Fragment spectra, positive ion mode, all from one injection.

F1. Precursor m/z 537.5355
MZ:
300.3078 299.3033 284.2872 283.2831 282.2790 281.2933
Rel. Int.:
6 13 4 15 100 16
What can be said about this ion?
Ranked ion formulas (unconfirmed): C34H69N2O2+, score 0.37. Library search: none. tR 9.8 min.

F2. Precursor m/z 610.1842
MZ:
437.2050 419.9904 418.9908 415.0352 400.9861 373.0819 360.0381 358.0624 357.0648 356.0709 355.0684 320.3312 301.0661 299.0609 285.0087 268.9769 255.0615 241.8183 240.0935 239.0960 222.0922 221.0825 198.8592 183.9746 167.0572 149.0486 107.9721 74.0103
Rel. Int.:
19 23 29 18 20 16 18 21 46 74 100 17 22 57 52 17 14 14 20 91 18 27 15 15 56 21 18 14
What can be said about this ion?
Likely siloxane background ion. tR 9.7 min.

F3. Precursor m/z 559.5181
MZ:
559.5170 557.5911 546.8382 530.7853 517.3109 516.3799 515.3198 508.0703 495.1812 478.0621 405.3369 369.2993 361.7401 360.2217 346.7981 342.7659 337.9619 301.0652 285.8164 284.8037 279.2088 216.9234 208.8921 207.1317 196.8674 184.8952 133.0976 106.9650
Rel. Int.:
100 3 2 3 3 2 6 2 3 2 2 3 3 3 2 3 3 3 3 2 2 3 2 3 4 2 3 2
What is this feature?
Composition C34H68N2NaO2+; not identified further. This ion alone may not settle the call. tR 9.8 min.

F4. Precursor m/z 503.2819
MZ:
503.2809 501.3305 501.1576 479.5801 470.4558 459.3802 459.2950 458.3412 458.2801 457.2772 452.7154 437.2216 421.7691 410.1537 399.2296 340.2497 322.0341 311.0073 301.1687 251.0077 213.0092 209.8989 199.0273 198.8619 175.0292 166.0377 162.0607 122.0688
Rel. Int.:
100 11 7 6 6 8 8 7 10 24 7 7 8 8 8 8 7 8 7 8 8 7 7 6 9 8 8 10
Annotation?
Losses from the precursor: CO2 to 459.2950, CH2O2 to 457.2772. Formula: undetermined. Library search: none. tR 9.8 min.

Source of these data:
Acquired on: maxis
Preparation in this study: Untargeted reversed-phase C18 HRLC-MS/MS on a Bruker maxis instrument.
Run type: medium control
Medium: CA-MHB
Project: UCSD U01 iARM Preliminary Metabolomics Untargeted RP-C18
